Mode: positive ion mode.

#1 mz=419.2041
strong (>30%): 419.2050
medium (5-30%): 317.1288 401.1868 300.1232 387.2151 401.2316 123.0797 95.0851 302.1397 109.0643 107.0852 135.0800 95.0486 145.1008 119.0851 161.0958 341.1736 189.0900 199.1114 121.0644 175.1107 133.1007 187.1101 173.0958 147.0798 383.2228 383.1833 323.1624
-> Ion formula probably C23H31O7+. A better scan would help confirm this. (p = 0.76). Retention time: 7.8 min.
Peaks: 95.0486: C6H7O+ | 95.0851: C7H11+ | 107.0852: C8H11+ | 109.0643: C7H9O+ | 119.0851: C9H11+ | 121.0644: C8H9O+ | 123.0797: C8H11O+ | 133.1007: C10H13+ | 135.0800: C9H11O+ | 145.1008: C11H13+ | 147.0798: C10H11O+ | 161.0958: C11H13O+ | 173.0958: C12H13O+ | 175.1107: C12H15O+ | 187.1101: C13H15O+ | 189.0900: C12H13O2+ | 199.1114: C14H15O+ | 323.1624: C21H23O3+ (loss of C2H8O4) | 341.1736: C21H25O4+ (loss of C2H6O3) | 383.1833: C23H27O5+ (loss of 2 H2O) | 419.2050: precursor

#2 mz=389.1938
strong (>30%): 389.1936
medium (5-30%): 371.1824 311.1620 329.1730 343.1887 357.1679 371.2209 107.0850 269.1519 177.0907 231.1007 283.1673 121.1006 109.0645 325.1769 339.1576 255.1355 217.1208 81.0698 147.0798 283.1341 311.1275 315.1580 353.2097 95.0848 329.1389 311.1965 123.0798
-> The ion is C22H29O6+. (p = 1.00). Retention time: 8.0 min.
Peaks: 81.0698: C6H9+ | 95.0848: C7H11+ | 107.0850: C8H11+ | 109.0645: C7H9O+ | 121.1006: C9H13+ | 123.0798: C8H11O+ | 147.0798: C10H11O+ | 177.0907: C11H13O2+ | 217.1208: C14H17O2+ | 231.1007: C14H15O3+ | 269.1519: C18H21O2+ | 283.1673: C19H23O2+ | 311.1275: C19H19O4+ (loss of C3H10O2) | 311.1620: C20H23O3+ (loss of C2H6O3) | 315.1580: C19H23O4+ (loss of C3H6O2) | 329.1730: C20H25O4+ (loss of C2H4O2) | 339.1576: C21H23O4+ (loss of CH6O2) | 343.1887: C21H27O4+ (loss of CH2O2) | 357.1679: C21H25O5+ (loss of CH4O) | 389.1936: precursor

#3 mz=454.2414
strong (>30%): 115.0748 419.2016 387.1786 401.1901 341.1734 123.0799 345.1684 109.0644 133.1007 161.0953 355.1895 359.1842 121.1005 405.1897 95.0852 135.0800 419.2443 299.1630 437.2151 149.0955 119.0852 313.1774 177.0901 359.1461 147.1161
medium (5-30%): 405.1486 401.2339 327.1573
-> Ion formula probably C23H36NO8+. (p = 0.86). Retention time: 7.9 min.
Peaks: 95.0852: C7H11+ | 109.0644: C7H9O+ | 115.0748: C6H11O2+ | 119.0852: C9H11+ | 121.1005: C9H13+ | 123.0799: C8H11O+ | 133.1007: C10H13+ | 135.0800: C9H11O+ | 147.1161: C11H15+ | 149.0955: C10H13O+ | 161.0953: C11H13O+ | 177.0901: C11H13O2+ | 327.1573: C20H23O4+ | 341.1734: C21H25O4+ | 345.1684: C20H25O5+ | 355.1895: C22H27O4+ (loss of CH9NO4) | 359.1842: C21H27O5+ (loss of C2H9NO3) | 387.1786: C22H27O6+ (loss of CH9NO2) | 405.1897: C22H29O7+ (loss of CH7NO) | 437.2151: C23H33O8+ (loss of NH3)

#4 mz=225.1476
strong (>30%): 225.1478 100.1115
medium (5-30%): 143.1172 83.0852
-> Ion formula probably C13H21O3+. This ion alone may not settle the call. Retention time: 8.4 min.

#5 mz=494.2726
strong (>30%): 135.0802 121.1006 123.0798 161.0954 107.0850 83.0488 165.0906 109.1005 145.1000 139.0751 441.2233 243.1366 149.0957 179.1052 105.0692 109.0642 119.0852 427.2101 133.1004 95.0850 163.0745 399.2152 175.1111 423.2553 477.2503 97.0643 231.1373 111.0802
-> Ion formula probably C26H40NO8+. (p = 0.81). Retention time: 8.4 min.
Peaks: 83.0488: C5H7O+ | 95.0850: C7H11+ | 97.0643: C6H9O+ | 105.0692: C8H9+ | 107.0850: C8H11+ | 109.0642: C7H9O+ | 109.1005: C8H13+ | 111.0802: C7H11O+ | 119.0852: C9H11+ | 121.1006: C9H13+ | 123.0798: C8H11O+ | 133.1004: C10H13+ | 135.0802: C9H11O+ | 139.0751: C8H11O2+ | 145.1000: C11H13+ | 149.0957: C10H13O+ | 161.0954: C11H13O+ | 163.0745: C10H11O2+ | 165.0906: C10H13O2+ | 175.1111: C12H15O+ | 179.1052: C11H15O2+ | 231.1373: C15H19O2+ | 243.1366: C16H19O2+ | 399.2152: C24H31O5+ (loss of C2H9NO3) | 427.2101: C25H31O6+ (loss of CH9NO2)
Possible structures for C26H36O8 [M+NH4]+ (probability): 0.21 Dihydrogedunic Acid, Methyl Ester, COC(=O)C1OC(=O)C2OC23C1(C)CCC1C2(C)CCC(=O)C(C)(C)C2CC(OC(C)=O)C13C | 0.79 none of these

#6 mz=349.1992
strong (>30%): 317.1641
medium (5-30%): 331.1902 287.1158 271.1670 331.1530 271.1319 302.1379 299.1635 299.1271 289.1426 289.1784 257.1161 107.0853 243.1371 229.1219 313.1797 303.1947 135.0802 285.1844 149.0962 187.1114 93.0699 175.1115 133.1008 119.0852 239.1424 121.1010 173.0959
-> Fragments with one fitting formula: 135.0802 C9H11O+, 133.1008 C10H13+, 121.1010 C9H13+, 119.0852 C9H11+, 107.0853 C8H11+, 93.0699 C7H9+. Retention time: 8.5 min.

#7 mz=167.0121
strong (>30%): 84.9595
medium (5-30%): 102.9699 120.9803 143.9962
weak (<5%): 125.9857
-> Reads as inorganic or metal-containing ion. (p = 0.80). Retention time: 7.8 min.

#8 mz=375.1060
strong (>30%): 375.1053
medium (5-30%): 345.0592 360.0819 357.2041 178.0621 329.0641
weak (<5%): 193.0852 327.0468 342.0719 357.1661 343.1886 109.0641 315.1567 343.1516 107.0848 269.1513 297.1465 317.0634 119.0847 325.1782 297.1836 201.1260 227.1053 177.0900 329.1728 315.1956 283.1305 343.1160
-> C19H19O8+; most likely C19H18O8 as [M+H]+. No structure assigned. Likely class: Flavonoids. (p = 0.78). Retention time: 8.2 min.
Peaks: 107.0848: C8H11+ | 109.0641: C7H9O+ | 119.0847: C9H11+ | 177.0900: C11H13O2+ | 178.0621: C10H10O3+• | 193.0852: C11H13O3+ | 227.1053: C15H15O2+ | 317.0634: C16H13O7+ (loss of C3H6O) | 329.0641: C17H13O7+ (loss of C2H6O) | 342.0719: C18H14O7+• | 345.0592: C17H13O8+ (loss of C2H6) | 360.0819: C18H16O8+• | 375.1053: precursor
Possible structures for C19H18O8 [M+H]+ (probability): 0.06 Ternatin, COc1cc(-c2oc3c(OC)c(OC)cc(O)c3c(=O)c2OC)ccc1O | 0.05 skullcapflavone II, COc1cccc(O)c1-c1cc(=O)c2c(O)c(OC)c(OC)c(OC)c2o1 | 0.89 none of these

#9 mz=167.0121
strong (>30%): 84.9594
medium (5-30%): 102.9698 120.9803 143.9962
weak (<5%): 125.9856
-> Reads as inorganic or metal-containing ion. (p = 0.80). Retention time: 8.4 min.

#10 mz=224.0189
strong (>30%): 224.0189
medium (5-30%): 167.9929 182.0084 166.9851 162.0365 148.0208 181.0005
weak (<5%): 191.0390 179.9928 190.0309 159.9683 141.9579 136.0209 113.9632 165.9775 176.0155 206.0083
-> Likely 1-(1,3-benzothiazol-2-ylsulfanyl)propan-2-one, CC(=O)CSc1nc2ccccc2s1 (C10H9NOS2, [M+H]+). Likely class: Benzothiazoles. (p = 0.76). Retention time: 8.5 min.
Peaks: 136.0209: C7H6NS+ from *c1nc2ccccc2s1 | 148.0208: C8H6NS+ (loss of C2H4OS) | 162.0365: C9H8NS+ (loss of CH2OS) | 166.9851: C7H5NS2+• | 167.9929: C7H6NS2+ from *Sc1nc2ccccc2s1 | 179.9928: C8H6NS2+ (loss of C2H4O) | 181.0005: C8H7NS2+• | 182.0084: C8H8NS2+ (loss of C2H2O) | 190.0309: C10H8NOS+ (loss of H2S) | 191.0390: C10H9NOS+• | 224.0189: precursor
Possible structures for C10H9NOS2 [M+H]+ (probability): 0.76 1-(1,3-benzothiazol-2-ylsulfanyl)propan-2-one, CC(=O)CSc1nc2ccccc2s1 | 0.24 none of these

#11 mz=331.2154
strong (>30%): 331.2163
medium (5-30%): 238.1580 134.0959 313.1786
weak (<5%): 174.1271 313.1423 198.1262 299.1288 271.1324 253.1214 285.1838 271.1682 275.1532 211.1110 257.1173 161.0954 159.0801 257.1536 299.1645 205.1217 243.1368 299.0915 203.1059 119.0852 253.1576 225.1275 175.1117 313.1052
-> C23H27N2+; most likely C23H26N2 as [M+H]+. No structure assigned. (p = 0.87). Retention time: 7.9 min.
Peaks: 119.0852: C9H11+ | 134.0959: C9H12N+ | 174.1271: C12H16N+ | 198.1262: C14H16N+ | 238.1580: C17H20N+ (loss of C6H7N) | 275.1532: C19H19N2+ (loss of C4H8) | 331.2163: precursor

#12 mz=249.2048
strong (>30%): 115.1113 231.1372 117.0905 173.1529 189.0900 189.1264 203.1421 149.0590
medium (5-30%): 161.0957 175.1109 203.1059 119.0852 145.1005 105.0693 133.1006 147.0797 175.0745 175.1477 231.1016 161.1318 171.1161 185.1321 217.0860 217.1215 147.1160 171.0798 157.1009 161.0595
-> The ion is C13H29O4+. A better scan would help confirm this. Retention time: 8.0 min.

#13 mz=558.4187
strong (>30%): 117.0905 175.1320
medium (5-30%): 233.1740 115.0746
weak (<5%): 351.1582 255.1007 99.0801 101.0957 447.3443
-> Tentatively PPG (9), CC(O)COC(C)COC(C)COC(C)COC(C)COC(C)COC(C)COC(C)COC(C)CO (C27H56O10, [M+NH4]+). Likely class: Organooxygen compounds. (p = 0.66). Retention time: 8.3 min.
Peaks: 99.0801: C6H11O+ | 115.0746: C6H11O2+ | 117.0905: C6H13O2+ | 175.1320: C9H19O3+ | 233.1740: C12H25O4+
Possible structures for C27H56O10 [M+NH4]+ (probability): 0.66 PPG (9), CC(O)COC(C)COC(C)COC(C)COC(C)COC(C)COC(C)COC(C)COC(C)CO | 0.34 none of these

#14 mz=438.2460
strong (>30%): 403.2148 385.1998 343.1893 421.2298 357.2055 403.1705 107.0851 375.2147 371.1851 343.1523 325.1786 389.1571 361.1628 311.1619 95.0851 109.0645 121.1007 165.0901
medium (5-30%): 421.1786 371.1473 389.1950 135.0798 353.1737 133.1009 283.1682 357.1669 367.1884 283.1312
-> C23H36NO7+; most likely C23H32O7 as [M+NH4]+. No structure assigned. (p = 0.93). Retention time: 7.8 min.
Peaks: 95.0851: C7H11+ | 107.0851: C8H11+ | 109.0645: C7H9O+ | 121.1007: C9H13+ | 133.1009: C10H13+ | 135.0798: C9H11O+ | 165.0901: C10H13O2+ | 311.1619: C20H23O3+ | 325.1786: C21H25O3+ | 343.1523: C20H23O5+ (loss of C3H13NO2) | 343.1893: C21H27O4+ (loss of C2H9NO3) | 353.1737: C22H25O4+ (loss of CH11NO3) | 357.2055: C22H29O4+ (loss of CH7NO3) | 361.1628: C20H25O6+ (loss of C3H11NO) | 367.1884: C23H27O4+ (loss of H9NO3) | 371.1851: C22H27O5+ (loss of CH9NO2) | 375.2147: C22H31O5+ (loss of CH5NO2) | 385.1998: C23H29O5+ (loss of 2 H2O + NH3) | 389.1950: C22H29O6+ (loss of CH7NO)

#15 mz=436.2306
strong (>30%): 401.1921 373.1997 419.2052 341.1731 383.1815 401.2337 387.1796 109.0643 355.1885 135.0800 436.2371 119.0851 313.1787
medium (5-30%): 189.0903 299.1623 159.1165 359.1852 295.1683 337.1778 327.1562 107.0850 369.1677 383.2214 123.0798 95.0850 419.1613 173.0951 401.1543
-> C23H34NO7+; most likely C23H30O7 as [M+NH4]+. No structure assigned. (p = 0.93). Retention time: 7.8 min.
Peaks: 95.0850: C7H11+ | 107.0850: C8H11+ | 109.0643: C7H9O+ | 119.0851: C9H11+ | 123.0798: C8H11O+ | 135.0800: C9H11O+ | 159.1165: C12H15+ | 173.0951: C12H13O+ | 189.0903: C12H13O2+ | 295.1683: C20H23O2+ | 299.1623: C19H23O3+ | 313.1787: C20H25O3+ | 337.1778: C22H25O3+ (loss of CH9NO4) | 341.1731: C21H25O4+ (loss of C2H9NO3) | 355.1885: C22H27O4+ (loss of CH7NO3) | 369.1677: C22H25O5+ (loss of CH9NO2) | 373.1997: C22H29O5+ (loss of CH5NO2) | 387.1796: C22H27O6+ (loss of CH7NO) | 419.2052: C23H31O7+ (loss of NH3)

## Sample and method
Source given for the study: environmental samples
Instrument: Q Exactive
Study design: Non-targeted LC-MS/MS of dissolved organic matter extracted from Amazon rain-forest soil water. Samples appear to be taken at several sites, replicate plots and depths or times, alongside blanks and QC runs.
Run details: method: C18 reverse phase, positive mode, Q Exactive; material: soil dissolved organic matter; extract: solid phase extraction (PPL), methanol
Data set: Soil DOM
